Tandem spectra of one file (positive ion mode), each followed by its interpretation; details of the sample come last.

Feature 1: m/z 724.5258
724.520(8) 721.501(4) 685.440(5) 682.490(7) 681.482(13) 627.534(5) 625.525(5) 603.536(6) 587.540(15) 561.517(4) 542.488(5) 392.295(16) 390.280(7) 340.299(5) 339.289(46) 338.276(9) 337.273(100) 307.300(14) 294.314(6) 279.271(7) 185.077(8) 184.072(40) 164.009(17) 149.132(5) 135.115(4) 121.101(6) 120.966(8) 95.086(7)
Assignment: A weak lead: PE O-34:2, C39H76NO7P, [M+Na]+. This ion alone may not settle the call. RT 602 s.
Peaks: m/z 95.086 C7H11+; m/z 121.101 C9H13+; m/z 149.132 C11H17+; m/z 164.009 C2H8NNaO4P+; m/z 307.300 C21H39O+; m/z 337.273 C21H37O3+; m/z 339.289 C21H39O3+; m/z 390.280 C27H36NO+; m/z 392.295 C27H38NO+; m/z 627.534 C39H72NaO4+ (loss of H4NO3P); m/z 681.482 C37H71NaO7P+ (loss of C2H5N); m/z 724.520 C39H76NNaO7P+ (precursor)

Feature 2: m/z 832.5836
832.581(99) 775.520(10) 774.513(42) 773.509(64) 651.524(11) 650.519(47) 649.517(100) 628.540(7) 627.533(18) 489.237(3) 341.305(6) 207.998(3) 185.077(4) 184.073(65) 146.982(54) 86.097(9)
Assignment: Tentative composition C46H84NNaO8P+. Likely class: Glycerophospholipids. RT 608 s.
Peaks: m/z 86.097 C5H12N+; m/z 146.982 C2H5NaO4P+; m/z 341.305 C21H41O3+; m/z 628.540 C35H76NNaO4P+; m/z 773.509 C43H75NaO8P+ (loss of C3H9N); m/z 832.581 C46H84NNaO8P+ (precursor)

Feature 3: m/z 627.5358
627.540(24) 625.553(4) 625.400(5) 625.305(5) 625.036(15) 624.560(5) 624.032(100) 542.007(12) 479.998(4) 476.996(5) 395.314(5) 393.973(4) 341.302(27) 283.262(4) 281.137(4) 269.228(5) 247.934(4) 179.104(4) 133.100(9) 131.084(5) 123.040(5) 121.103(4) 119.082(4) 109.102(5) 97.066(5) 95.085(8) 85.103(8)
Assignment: Tentative composition C41H71O4+. This spectrum alone may not be enough to confirm it. Some main peaks are unassigned, so the spectrum may be mixed. RT 607 s.

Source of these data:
MS platform: maXis
This injection: blank or medium control
Extract: ethanol
Method: C18 RP-UPLC, Bruker maXis Impact QTOF
Material: food
Study: ONR - Human Diet - QTOF
Tags: food
